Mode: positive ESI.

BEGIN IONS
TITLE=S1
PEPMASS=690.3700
493.2798 999 C27H41O8+
475.2702 164
285.1698 363 C15H25O5+
283.1542 586 C15H23O5+
211.1331 439 C12H19O3+
193.1226 236 C12H17O2+
119.0858 159 C9H11+
105.0704 178 C8H9+
95.0497 195 C6H7O+
93.0705 228 C7H9+
91.0548 239 C7H7+
85.0291 163 C4H5O2+
83.0862 184 C6H11+
81.0706 288 C6H9+
81.0342 444 C5H5O+
79.0550 260 C6H7+
67.0551 203 C5H7+
55.0552 164 C4H7+
END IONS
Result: A weak lead: MGDG 24:5;O4, C33H52O14, [M+NH4]+. Collision energy 27.5.

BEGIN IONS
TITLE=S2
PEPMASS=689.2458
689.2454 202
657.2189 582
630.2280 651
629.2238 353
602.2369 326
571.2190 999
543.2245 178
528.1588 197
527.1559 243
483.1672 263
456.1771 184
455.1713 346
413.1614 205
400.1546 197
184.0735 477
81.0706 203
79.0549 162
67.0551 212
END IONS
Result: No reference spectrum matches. No confident formula. Losses from the precursor: CH4O to 657.2189. Collision energy 27.5.

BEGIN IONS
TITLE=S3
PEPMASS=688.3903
491.3009 780 C28H43O7+
473.2905 999
285.1695 387 C15H25O5+
281.1748 619 C16H25O4+
267.1593 431 C15H23O4+
211.1332 405 C12H19O3+
207.1382 251 C13H19O2+
193.1225 266 C12H17O2+
147.1169 378 C11H15+
119.0860 250 C9H11+
105.0704 419 C8H9+
95.0498 347 C6H7O+
93.0705 551 C7H9+
91.0549 613 C7H7+
81.0706 457 C6H9+
81.0342 597 C5H5O+
79.0550 667 C6H7+
67.0551 460 C5H7+
END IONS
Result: Ion C34H58NO13+, likely [M+NH4]+ of C34H54O13; structure open. Collision energy 27.5.

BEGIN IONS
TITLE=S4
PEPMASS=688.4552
688.4555 25 C36H67NO9P+ (precursor)
184.0735 999 C5H15NO4P+
125.0001 182 C2H6O4P+
104.1074 21
98.9848 29
86.0971 299 C5H12N+
71.0738 30
60.0817 59 C3H10N+
END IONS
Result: Tentative composition C36H67NO9P+. Likely class: Glycerophospholipids. Collision energy 27.5.

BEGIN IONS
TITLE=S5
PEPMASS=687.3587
439.2688 251 C24H39O7+
211.1329 513 C12H19O3+
193.1225 389 C12H17O2+
109.1016 555 C8H13+
105.0702 333 C8H9+
97.0289 287 C5H5O2+
95.0495 248 C6H7O+
93.0705 338 C7H9+
91.0548 396 C7H7+
85.0291 232 C4H5O2+
83.0863 258 C6H11+
83.0499 265 C5H7O+
81.0706 611 C6H9+
81.0342 983 C5H5O+
79.0549 469 C6H7+
67.0551 999 C5H7+
59.0501 310 C3H7O+
55.0551 407 C4H7+
END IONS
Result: Tentative composition C34H55O14+. Collision energy 27.5.

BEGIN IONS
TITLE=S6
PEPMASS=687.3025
655.2766 999 C36H39N4O8+ (loss of CH4O)
637.2651 58 C36H37N4O7+ (loss of CH6O2)
627.2819 329 C35H39N4O7+ (loss of C2H4O2)
609.2711 152 C35H37N4O6+ (loss of C2H6O3)
525.2516 57 C31H33N4O4+
325.1552 73 C19H21N2O3+
265.1333 97 C17H17N2O+
238.1462 86
237.1389 170 C16H17N2+
223.1221 64
209.1064 58
105.0704 60 C8H9+
93.0704 59 C7H9+
91.0547 92 C7H7+
81.0705 78 C6H9+
81.0342 63 C5H5O+
79.0549 65 C6H7+
67.0551 81 C5H7+
END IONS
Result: Ion C37H43N4O9+, likely [M+H]+ of C37H42N4O9; structure open. Likely class: Tetrapyrroles and derivatives. Collision energy 27.5.

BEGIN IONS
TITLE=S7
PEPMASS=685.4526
667.4436 341 C37H63O10+ (loss of H2O)
523.4000 906 C31H55O6+
313.2740 984 C19H37O3+
211.1331 846 C12H19O3+
193.1226 640 C12H17O2+
129.0551 366 C6H9O3+
105.0705 320 C8H9+
95.0861 464 C7H11+
91.0546 346 C7H7+
83.0863 326 C6H11+
83.0499 682 C5H7O+
81.0707 630 C6H9+
81.0342 999 C5H5O+
79.0550 288 C6H7+
71.0864 402 C5H11+
67.0551 545 C5H7+
57.0709 492 C4H9+
55.0551 434 C4H7+
END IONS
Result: Tentative composition C37H65O11+. Collision energy 27.5.

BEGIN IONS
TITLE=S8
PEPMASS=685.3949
685.3956 710 C39H57O10+ (precursor)
667.3842 592 C39H55O9+ (loss of H2O)
301.1433 470 C18H21O4+
145.1012 351 C11H13+
131.0856 425 C10H11+
119.0858 511 C9H11+
117.0704 354 C9H9+
107.0861 428 C8H11+
105.0704 733 C8H9+
95.0860 520 C7H11+
95.0497 728 C6H7O+
93.0705 776 C7H9+
91.0548 886 C7H7+
81.0706 999 C6H9+
81.0343 608 C5H5O+
79.0550 952 C6H7+
67.0551 909 C5H7+
55.0551 502 C4H7+
END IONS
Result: Tentative composition C39H57O10+. Collision energy 27.5.

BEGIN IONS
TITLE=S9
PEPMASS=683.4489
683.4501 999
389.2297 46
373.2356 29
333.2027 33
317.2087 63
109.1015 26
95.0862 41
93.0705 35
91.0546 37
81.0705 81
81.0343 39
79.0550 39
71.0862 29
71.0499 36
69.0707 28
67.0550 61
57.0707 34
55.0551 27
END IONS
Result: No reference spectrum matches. No confident formula. Low-mass fragments fit 109.1015 C8H13+, 95.0862 C7H11+, 93.0705 C7H9+, 91.0546 C7H7+, 81.0705 C6H9+. Often a marker: 91.0546 (benzyl or tropylium); isomers are possible. Collision energy 27.5.

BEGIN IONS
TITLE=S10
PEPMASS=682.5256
295.2270 222 C18H31O3+
277.2164 370 C18H29O2+
147.1168 266 C11H15+
121.1014 365 C9H13+
119.0861 259 C9H11+
109.1015 237 C8H13+
107.0859 295 C8H11+
105.0703 364 C8H9+
99.0810 343 C6H11O+
95.0861 844 C7H11+
93.0705 595 C7H9+
91.0548 410 C7H7+
81.0706 965 C6H9+
79.0549 521 C6H7+
71.0863 403 C5H11+
69.0707 361 C5H9+
67.0551 999 C5H7+
55.0551 306 C4H7+
END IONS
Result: Tentative composition C39H72NO8+. Collision energy 27.5.

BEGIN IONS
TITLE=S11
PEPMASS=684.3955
543.3688 263 C33H51O6+
487.3059 999 C29H43O6+
281.1748 545 C16H25O4+
207.1380 239 C13H19O2+
171.1171 173 C13H15+
147.1170 277 C11H15+
119.0859 194 C9H11+
107.0860 153 C8H11+
105.0704 292 C8H9+
95.0861 219 C7H11+
95.0498 195 C6H7O+
93.0705 569 C7H9+
91.0548 452 C7H7+
81.0707 333 C6H9+
81.0342 143 C5H5O+
79.0550 573 C6H7+
67.0551 339 C5H7+
55.0551 133 C4H7+
END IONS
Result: Ion C35H58NO12+, likely [M+NH4]+ of C35H54O12; structure open. Collision energy 27.5.

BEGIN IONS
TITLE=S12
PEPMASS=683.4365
683.4407 308 C37H63O11+ (precursor)
313.2738 659 C19H37O3+
283.1537 271 C15H23O5+
227.1278 480 C12H19O4+
191.1071 265 C12H15O2+
181.1224 246 C11H17O2+
163.1119 276 C11H15O+
127.0392 260 C6H7O3+
111.0445 314 C6H7O2+
109.0289 327 C6H5O2+
97.0290 296 C5H5O2+
95.0861 277 C7H11+
93.0704 279 C7H9+
83.0499 280 C5H7O+
81.0706 285 C6H9+
81.0342 999 C5H5O+
67.0551 335 C5H7+
57.0708 375 C4H9+
END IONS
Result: Tentative composition C37H63O11+. Collision energy 27.5.

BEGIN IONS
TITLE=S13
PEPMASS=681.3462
681.3463 999 C33H54NaO13+ (precursor)
469.2053 66 C21H34NaO10+
453.2109 53 C21H34NaO9+
107.0860 34 C8H11+
105.0702 32 C8H9+
97.0291 41 C5H5O2+
93.0704 48 C7H9+
91.0548 45 C7H7+
91.0397 29 C3H7O3+
85.0292 66 C4H5O2+
81.0706 71 C6H9+
81.0342 59 C5H5O+
79.0551 48 C6H7+
73.0294 35 C3H5O2+
69.0342 32 C4H5O+
67.0551 91 C5H7+
61.0293 29 C2H5O2+
55.0550 33 C4H7+
END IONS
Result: Ion C33H54NaO13+, likely [M+Na]+ of C33H54O13; structure open. Collision energy 27.5.

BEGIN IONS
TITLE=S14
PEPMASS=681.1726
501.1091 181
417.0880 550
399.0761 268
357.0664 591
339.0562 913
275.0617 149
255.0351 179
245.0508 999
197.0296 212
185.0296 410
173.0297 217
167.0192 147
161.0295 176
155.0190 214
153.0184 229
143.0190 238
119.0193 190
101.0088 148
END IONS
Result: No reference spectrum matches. No confident formula. Losses from the precursor: C6H12O6 to 501.1091, C12H20O10 to 357.0664. Collision energy 27.5.

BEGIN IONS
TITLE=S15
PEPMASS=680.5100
275.2009 236 C18H27O2+
147.1170 243 C11H15+
131.0858 258 C10H11+
121.1015 254 C9H13+
119.0859 302 C9H11+
109.0653 258 C7H9O+
107.0860 347 C8H11+
105.0704 430 C8H9+
99.0810 243 C6H11O+
95.0861 685 C7H11+
93.0705 636 C7H9+
91.0549 522 C7H7+
81.0706 999 C6H9+
79.0550 628 C6H7+
71.0864 251 C5H11+
69.0707 340 C5H9+
67.0551 859 C5H7+
55.0551 324 C4H7+
END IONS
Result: Tentative composition C39H70NO8+. Collision energy 27.5.

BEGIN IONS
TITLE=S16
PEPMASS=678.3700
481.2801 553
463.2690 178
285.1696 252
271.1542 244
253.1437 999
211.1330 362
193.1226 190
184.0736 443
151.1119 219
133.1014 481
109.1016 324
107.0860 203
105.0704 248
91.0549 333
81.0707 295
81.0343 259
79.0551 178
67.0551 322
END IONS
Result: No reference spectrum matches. No confident formula. Low-mass fragments fit 151.1119 C10H15O+, 133.1014 C10H13+, 109.1016 C8H13+, 107.0860 C8H11+, 105.0704 C8H9+, 91.0549 C7H7+. Often a marker: 91.0549 (benzyl or tropylium); isomers are possible. Collision energy 27.5.

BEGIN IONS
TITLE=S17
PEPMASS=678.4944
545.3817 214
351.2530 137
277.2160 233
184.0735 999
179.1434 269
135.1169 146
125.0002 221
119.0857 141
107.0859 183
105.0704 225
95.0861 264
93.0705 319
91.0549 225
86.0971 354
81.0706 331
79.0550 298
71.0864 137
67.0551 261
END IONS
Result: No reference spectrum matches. No confident formula. Low-mass fragments fit 135.1169 C10H15+, 119.0857 C9H11+, 107.0859 C8H11+, 105.0704 C8H9+, 95.0861 C7H11+, 93.0705 C7H9+, 91.0549 C7H7+, 86.0971 C5H12N+. Often a marker: 91.0549 (benzyl or tropylium); isomers are possible. Collision energy 27.5.

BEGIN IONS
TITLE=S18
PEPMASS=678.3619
678.3615 72 C32H57NO12P+ (precursor)
184.0735 999 C5H15NO4P+
125.0002 224 C2H6O4P+
104.1075 28
98.9847 38
86.0971 310 C5H12N+
71.0738 34
60.0817 65 C3H10N+
END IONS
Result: Tentative composition C32H57NO12P+. Collision energy 27.5.

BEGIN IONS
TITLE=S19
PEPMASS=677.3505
677.3506 999 C34H54NaO12+ (precursor)
465.2093 73 C22H34NaO9+
453.2093 72 C21H34NaO9+
261.2213 34 C18H29O+
147.1167 31 C11H15+
107.0862 45 C8H11+
105.0703 34 C8H9+
97.0289 45 C5H5O2+
95.0860 64 C7H11+
93.0704 96 C7H9+
91.0548 54 C7H7+
91.0396 30 C3H7O3+
85.0291 43 C4H5O2+
81.0705 95 C6H9+
79.0549 77 C6H7+
69.0707 30 C5H9+
67.0551 86 C5H7+
61.0293 44 C2H5O2+
END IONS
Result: Tentative composition C34H54NaO12+. Collision energy 27.5.

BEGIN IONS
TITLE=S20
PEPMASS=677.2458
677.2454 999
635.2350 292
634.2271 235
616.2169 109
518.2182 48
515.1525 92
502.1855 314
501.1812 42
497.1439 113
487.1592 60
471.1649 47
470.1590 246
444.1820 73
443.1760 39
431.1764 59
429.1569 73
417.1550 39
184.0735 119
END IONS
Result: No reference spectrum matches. No confident formula. Losses from the precursor: C2H2O to 635.2350. Collision energy 27.5.

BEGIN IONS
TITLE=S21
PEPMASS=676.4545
676.4562 64 C35H67NO9P+ (precursor)
184.0735 999 C5H15NO4P+
125.0001 202 C2H6O4P+
104.1075 28
98.9847 36
86.0971 303 C5H12N+
71.0738 32
60.0816 58 C3H10N+
END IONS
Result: Tentative composition C35H67NO9P+. Collision energy 27.5.

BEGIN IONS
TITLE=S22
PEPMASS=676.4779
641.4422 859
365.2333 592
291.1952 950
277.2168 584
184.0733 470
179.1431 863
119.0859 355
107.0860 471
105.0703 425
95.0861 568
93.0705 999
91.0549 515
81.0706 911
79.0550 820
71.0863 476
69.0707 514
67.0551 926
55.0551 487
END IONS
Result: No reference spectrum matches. No confident formula. Losses from the precursor: H2O + NH3 to 641.4422. Low-mass fragments fit 119.0859 C9H11+, 107.0860 C8H11+, 105.0703 C8H9+, 95.0861 C7H11+, 93.0705 C7H9+, 91.0549 C7H7+. Often a marker: 91.0549 (benzyl or tropylium); isomers are possible. Collision energy 27.5.

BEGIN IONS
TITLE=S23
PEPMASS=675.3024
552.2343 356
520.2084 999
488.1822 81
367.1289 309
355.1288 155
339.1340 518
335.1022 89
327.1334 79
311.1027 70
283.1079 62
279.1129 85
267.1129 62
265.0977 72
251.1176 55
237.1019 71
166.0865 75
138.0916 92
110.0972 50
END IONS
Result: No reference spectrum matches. Tentative formulas, best first: C36H43N4O9+, score 0.11. Low-mass fragments fit 166.0865 C9H12NO2+, 138.0916 C8H12NO+. Collision energy 27.5.

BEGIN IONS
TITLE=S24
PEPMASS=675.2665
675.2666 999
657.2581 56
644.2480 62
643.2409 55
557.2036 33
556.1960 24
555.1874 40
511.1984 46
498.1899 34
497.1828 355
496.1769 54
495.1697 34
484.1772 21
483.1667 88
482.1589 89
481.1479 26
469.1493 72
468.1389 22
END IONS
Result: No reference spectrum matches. Tentative formulas, best first: C32H40FN4O11+, score 0.76; C35H39N4O10+, score 0.24. The first would be C32H39FN4O11 as [M+H]+. Under C32H40FN4O11+: fragment formulas: 657.2581 C32H38FN4O10+, 643.2409 C31H36FN4O10+, 498.1899 C22H29FN3O9+, 469.1493 C25H25O9+. Losses from the precursor: H2O to 657.2581, CH4O to 643.2409. Collision energy 27.5.

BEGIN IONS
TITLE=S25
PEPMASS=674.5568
507.4052 999
467.3739 131
313.2735 251 C19H37O3+
229.1433 218 C12H21O4+
227.1285 100 C12H19O4+
109.1016 163 C8H13+
95.0862 211 C7H11+
93.0705 170 C7H9+
91.0549 124 C7H7+
85.1020 99 C6H13+
83.0862 139 C6H11+
81.0707 355 C6H9+
79.0550 103 C6H7+
71.0864 216 C5H11+
71.0500 110 C4H7O+
67.0551 371 C5H7+
57.0708 234 C4H9+
55.0553 103 C4H7+
END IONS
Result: Ion C38H76NO8+, likely [M+NH4]+ of C38H72O8; structure open. Collision energy 27.5.

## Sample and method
Species named by the depositors: Toxicodendron succedaneum
MS platform: Q Exactive
Project: Reference metabolome of Toxicodendron succedaneum, several tissues, redundant spectra removed
